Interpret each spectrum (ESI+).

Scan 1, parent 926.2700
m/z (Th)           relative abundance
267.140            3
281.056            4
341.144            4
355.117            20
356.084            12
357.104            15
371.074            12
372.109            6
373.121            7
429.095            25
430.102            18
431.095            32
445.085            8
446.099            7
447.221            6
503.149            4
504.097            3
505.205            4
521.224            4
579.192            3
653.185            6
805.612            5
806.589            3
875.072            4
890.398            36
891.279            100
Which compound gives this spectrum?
Likely siloxane background ion. A better scan would help confirm this. It comes off at 17.6 min.

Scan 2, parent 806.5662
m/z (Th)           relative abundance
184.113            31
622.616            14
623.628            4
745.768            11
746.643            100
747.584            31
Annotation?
Best ion formula, uncertain: C46H81NO8P+. A better scan would help confirm this. Some main peaks are unassigned, so the spectrum may be mixed. It comes off at 17.7 min.

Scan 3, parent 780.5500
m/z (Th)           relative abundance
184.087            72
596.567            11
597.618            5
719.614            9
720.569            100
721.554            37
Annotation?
Probably PC 36:5, C44H78NO8P, as [M+H]+. It comes off at 17.7 min.
Peaks:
- 721.554 C43H78O6P+ (CHNO2 lost)

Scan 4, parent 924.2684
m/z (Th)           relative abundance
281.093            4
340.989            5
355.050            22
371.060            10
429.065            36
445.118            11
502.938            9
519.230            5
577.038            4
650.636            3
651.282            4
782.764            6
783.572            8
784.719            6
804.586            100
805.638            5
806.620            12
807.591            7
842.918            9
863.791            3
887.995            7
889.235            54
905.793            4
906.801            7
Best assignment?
Likely siloxane background ion. A better scan would help confirm this. It comes off at 17.7 min.

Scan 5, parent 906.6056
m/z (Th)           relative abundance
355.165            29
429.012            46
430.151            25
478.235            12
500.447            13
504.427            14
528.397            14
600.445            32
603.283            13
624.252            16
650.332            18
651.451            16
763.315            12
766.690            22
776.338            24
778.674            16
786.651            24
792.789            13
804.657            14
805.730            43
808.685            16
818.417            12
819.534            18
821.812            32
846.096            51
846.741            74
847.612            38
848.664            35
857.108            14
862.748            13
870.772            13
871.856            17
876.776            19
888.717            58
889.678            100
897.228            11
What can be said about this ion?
Best ion formula, uncertain: C47H89NO13P+. Another ion of the same compound would help confirm this. It comes off at 17.9 min.

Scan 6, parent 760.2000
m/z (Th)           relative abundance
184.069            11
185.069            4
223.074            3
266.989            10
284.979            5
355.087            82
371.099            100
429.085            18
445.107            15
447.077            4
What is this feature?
Likely siloxane background ion. A better scan would help confirm this. It comes off at 18.0 min.

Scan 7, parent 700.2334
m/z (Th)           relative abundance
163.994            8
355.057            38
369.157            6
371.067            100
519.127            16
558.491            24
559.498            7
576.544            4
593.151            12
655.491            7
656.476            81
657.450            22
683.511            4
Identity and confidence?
Likely siloxane background ion. A better scan would help confirm this. It comes off at 18.0 min.

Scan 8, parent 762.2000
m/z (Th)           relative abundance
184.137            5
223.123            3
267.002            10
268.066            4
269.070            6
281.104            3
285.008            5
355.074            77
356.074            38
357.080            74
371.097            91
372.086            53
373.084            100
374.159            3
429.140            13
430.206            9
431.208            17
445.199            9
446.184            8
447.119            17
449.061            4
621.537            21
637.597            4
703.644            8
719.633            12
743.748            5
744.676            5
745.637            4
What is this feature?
Likely siloxane background ion. A better scan would help confirm this. It comes off at 18.1 min.

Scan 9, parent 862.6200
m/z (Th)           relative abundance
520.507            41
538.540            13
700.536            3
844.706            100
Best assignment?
Best ion formula, uncertain: C46H88NO13+. A better scan would help confirm this. Some main peaks are unassigned, so the spectrum may be mixed. It comes off at 18.4 min.

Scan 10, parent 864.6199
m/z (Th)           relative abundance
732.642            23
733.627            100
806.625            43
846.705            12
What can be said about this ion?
Best ion formula, uncertain: C46H88NO13+. The selected precursor is its M+2 isotope peak. It comes off at 18.5 min.

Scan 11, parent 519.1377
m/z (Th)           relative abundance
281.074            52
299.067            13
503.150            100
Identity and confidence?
Likely siloxane background ion. A better scan would help confirm this. It comes off at 18.8 min.

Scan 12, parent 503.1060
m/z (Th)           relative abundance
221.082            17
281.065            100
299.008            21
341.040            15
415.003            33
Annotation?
Likely siloxane background ion. A better scan would help confirm this. It comes off at 18.8 min.

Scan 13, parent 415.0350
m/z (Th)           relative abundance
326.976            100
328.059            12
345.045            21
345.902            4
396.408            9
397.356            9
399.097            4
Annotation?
Likely inorganic or metal-containing ion. A better scan would help confirm this. It comes off at 18.8 min.

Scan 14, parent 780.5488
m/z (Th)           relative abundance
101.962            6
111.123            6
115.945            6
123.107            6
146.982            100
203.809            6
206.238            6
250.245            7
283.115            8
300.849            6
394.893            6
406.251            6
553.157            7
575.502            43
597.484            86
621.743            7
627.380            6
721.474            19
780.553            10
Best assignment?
Likely formula C42H80NO8P ([M+Na]+, ion C42H80NNaO8P+). Likely class: Glycerophospholipids. It comes off at 19.1 min.
Peaks:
- 146.982 C2H5NaO4P+
- 721.474 C39H71NaO8P+ (C3H9N lost)
- 780.553 precursor

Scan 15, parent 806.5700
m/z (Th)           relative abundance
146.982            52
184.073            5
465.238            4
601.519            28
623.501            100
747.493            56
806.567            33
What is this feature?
Probably PC 36:3, C44H82NO8P, as [M+Na]+. It comes off at 19.2 min.
Peaks:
- 146.982 C2H5NaO4P+
- 601.519 C39H69O4+
- 747.493 C41H73NaO8P+ (C3H9N lost)
- 806.567 precursor

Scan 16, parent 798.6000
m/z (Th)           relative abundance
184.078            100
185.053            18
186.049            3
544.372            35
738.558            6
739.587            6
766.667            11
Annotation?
Best ion formula, uncertain: C45H85NO8P+. Some main peaks are unassigned, so the spectrum may be mixed. It comes off at 19.4 min.

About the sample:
MS platform: LTQ Velos ETD
Preparation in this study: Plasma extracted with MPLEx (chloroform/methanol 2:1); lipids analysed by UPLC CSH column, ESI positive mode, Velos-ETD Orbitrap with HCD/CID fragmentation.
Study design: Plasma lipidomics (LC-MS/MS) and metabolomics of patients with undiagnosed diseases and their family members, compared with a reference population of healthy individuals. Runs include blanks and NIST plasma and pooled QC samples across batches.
Run type: pooled QC
Method: LC-MS/MS lipidomics, positive mode
Title: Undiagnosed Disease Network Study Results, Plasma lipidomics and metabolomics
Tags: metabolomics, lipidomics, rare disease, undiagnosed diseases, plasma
